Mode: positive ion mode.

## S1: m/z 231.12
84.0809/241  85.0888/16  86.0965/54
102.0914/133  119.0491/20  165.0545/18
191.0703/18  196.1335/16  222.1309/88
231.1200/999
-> By mass alone: 86.0965 C5H12N+, 84.0809 C5H10N+. No formula scored well. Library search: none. Retention time: 130 s.

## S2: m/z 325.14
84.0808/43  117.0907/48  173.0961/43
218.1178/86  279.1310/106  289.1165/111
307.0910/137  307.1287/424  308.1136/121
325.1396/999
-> By mass alone: 84.0808 C5H10N+. No formula scored well. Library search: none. Retention time: 133 s.

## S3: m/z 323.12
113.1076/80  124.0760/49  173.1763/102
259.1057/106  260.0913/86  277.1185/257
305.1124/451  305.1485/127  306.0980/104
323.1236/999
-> By mass alone: 124.0760 C7H10NO+, 113.1076 C6H13N2+. No formula scored well. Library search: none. Retention time: 134 s.

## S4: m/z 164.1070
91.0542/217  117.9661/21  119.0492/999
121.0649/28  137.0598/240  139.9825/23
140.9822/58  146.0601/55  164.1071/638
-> By mass alone: 91.0542 C7H7+. No formula scored well. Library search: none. Retention time: 137 s.

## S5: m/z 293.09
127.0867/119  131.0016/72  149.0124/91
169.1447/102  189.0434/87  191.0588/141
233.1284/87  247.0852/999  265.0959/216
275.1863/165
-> Likely metal adduct ion. Confidence 0.69. Retention time: 143 s.

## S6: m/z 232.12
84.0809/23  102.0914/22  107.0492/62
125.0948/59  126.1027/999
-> No formula scored well. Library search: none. Retention time: 144 s.

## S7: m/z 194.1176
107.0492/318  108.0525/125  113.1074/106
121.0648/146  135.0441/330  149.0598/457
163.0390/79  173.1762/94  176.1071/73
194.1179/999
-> By mass alone: 113.1074 C6H13N2+. No formula scored well. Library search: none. Retention time: 144 s.

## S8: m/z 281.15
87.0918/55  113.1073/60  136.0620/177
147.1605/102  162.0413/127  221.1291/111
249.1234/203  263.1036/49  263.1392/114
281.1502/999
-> By mass alone: 147.1605 C6H19N4+, 113.1073 C6H13N2+, 87.0918 C4H11N2+. No formula scored well. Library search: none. Retention time: 146 s.

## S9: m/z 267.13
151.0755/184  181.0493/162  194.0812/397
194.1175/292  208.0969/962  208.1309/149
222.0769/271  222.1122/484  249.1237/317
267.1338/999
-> No formula scored well. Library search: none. Retention time: 146 s.

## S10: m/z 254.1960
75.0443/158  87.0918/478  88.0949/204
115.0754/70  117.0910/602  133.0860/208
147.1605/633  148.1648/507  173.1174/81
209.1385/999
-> By mass alone: 147.1605 C6H19N4+, 87.0918 C4H11N2+. No formula scored well. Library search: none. Retention time: 147 s.

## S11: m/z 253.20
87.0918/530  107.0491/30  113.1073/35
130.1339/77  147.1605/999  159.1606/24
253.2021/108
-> By mass alone: 147.1605 C6H19N4+, 130.1339 C6H16N3+, 87.0918 C4H11N2+. No formula scored well. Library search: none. Retention time: 147 s.

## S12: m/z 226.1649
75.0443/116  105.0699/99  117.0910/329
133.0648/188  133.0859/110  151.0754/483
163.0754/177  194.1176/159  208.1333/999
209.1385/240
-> No formula scored well. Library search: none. Retention time: 147 s.

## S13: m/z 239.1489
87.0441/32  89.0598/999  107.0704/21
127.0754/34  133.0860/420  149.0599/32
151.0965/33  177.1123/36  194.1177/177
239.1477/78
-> By mass alone: 89.0598 C4H9O2+. No formula scored well. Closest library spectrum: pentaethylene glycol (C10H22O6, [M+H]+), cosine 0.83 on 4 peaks; too weak to name it. Retention time: 149 s.

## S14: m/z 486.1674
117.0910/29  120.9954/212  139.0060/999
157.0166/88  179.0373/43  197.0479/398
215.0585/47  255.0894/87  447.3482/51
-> No formula scored well. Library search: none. Retention time: 149 s.

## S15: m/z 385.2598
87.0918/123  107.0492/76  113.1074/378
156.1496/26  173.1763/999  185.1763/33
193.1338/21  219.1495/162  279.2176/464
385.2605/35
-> By mass alone: 173.1763 C8H21N4+, 113.1074 C6H13N2+, 87.0918 C4H11N2+. No formula scored well. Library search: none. Retention time: 150 s.

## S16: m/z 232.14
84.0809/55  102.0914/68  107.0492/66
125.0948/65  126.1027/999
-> No formula scored well. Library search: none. Retention time: 150 s.

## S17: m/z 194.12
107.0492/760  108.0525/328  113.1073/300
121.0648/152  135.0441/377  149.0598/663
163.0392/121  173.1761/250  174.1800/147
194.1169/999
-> No formula scored well. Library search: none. Retention time: 150 s.

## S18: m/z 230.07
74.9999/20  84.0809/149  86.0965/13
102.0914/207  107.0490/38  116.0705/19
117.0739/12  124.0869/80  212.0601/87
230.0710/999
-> By mass alone: 124.0869 C6H10N3+, 116.0705 C5H10NO2+, 86.0965 C5H12N+, 84.0809 C5H10N+. No formula scored well. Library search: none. Retention time: 152 s.

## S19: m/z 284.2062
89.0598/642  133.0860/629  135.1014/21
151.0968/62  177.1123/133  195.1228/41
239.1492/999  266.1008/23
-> No formula scored well. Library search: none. Retention time: 152 s.

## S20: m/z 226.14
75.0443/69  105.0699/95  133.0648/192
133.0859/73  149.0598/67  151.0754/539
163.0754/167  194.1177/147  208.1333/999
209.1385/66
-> By mass alone: 75.0443 C3H7O2+. No formula scored well. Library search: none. Retention time: 152 s.

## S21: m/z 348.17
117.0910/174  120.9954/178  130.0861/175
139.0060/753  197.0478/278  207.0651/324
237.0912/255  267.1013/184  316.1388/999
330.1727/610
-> No formula scored well. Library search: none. Retention time: 154 s.

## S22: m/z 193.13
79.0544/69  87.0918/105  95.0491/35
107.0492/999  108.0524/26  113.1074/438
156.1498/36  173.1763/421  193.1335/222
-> By mass alone: 113.1074 C6H13N2+, 87.0918 C4H11N2+. No formula scored well. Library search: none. Retention time: 155 s.

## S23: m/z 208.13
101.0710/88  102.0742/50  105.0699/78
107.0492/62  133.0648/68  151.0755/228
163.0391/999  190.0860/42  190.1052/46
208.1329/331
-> By mass alone: 101.0710 C4H9N2O+. No formula scored well. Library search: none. Retention time: 155 s.

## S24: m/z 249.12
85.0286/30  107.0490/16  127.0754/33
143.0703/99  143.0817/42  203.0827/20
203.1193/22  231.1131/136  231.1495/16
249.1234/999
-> By mass alone: 143.0817 C6H11N2O2+, 85.0286 C4H5O2+. No formula scored well. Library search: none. Retention time: 157 s.

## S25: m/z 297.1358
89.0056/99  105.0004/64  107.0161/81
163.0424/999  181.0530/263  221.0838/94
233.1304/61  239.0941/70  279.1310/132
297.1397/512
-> No formula scored well. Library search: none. Retention time: 158 s.

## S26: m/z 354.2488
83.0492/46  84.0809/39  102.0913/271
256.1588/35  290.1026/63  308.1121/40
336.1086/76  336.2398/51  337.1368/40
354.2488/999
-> By mass alone: 84.0809 C5H10N+. No formula scored well. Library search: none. Retention time: 160 s.

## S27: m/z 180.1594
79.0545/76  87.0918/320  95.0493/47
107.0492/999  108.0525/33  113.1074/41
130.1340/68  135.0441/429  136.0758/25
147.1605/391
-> By mass alone: 147.1605 C6H19N4+. No formula scored well. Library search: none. Retention time: 160 s.

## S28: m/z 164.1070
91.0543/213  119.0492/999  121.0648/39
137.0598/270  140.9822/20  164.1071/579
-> By mass alone: 91.0543 C7H7+. No formula scored well. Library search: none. Retention time: 161 s.

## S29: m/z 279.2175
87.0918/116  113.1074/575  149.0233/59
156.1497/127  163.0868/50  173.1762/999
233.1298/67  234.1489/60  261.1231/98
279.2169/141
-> By mass alone: 173.1762 C8H21N4+, 113.1074 C6H13N2+, 87.0918 C4H11N2+. No formula scored well. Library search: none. Retention time: 163 s.

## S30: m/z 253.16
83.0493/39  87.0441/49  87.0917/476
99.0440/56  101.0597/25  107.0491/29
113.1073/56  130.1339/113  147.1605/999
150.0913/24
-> By mass alone: 87.0917 C4H11N2+. No formula scored well. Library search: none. Retention time: 163 s.

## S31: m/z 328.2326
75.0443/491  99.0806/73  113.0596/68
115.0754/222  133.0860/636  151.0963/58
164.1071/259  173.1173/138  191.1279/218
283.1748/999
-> By mass alone: 99.0806 C6H11O+, 75.0443 C3H7O2+. No formula scored well. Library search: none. Retention time: 166 s.

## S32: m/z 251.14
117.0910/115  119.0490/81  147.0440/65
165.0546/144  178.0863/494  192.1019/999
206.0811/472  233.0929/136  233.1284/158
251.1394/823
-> No formula scored well. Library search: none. Retention time: 168 s.

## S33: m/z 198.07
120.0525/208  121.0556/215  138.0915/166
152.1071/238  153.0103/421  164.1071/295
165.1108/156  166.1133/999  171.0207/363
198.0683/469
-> No formula scored well. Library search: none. Retention time: 171 s.

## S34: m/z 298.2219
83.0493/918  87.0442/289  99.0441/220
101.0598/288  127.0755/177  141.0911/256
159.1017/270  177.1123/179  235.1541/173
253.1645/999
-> By mass alone: 87.0442 C4H7O2+, 83.0493 C5H7O+. No formula scored well. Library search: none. Retention time: 172 s.

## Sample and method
Source given for the study: environmental samples
Acquired on: Q Exactive
Preparation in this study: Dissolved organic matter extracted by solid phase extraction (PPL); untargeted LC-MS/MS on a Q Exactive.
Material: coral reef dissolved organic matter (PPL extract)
Setting: coral reef incubation experiment
Extract: solid phase extraction PPL
Data set: Coral reef DOM - REACTOME Hawaii 2017
